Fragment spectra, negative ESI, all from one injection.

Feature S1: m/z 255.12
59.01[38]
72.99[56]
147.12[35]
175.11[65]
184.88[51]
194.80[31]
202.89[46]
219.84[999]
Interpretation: Ion formula C13H19O5-; adduct and structure open. A better scan would help confirm this.

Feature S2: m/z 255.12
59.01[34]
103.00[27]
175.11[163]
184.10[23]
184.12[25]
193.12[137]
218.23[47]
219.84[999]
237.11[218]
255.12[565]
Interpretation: Ion formula C13H19O5-; adduct and structure open.

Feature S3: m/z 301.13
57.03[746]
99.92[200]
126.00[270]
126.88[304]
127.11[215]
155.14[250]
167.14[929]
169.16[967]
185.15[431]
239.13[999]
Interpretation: [M-H]- of C14H22O7; best candidate, uncertain: 3-hydroxy-4-octyl-5-oxooxolane-2,3-dicarboxylic acid, CCCCCCCCC1C(=O)OC(C(=O)O)C1(O)C(=O)O. (p = 0.54).
Chance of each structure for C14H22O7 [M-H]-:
- 3-hydroxy-4-octyl-5-oxooxolane-2,3-dicarboxylic acid, CCCCCCCCC1C(=O)OC(C(=O)O)C1(O)C(=O)O: 0.54
- something else: 0.46
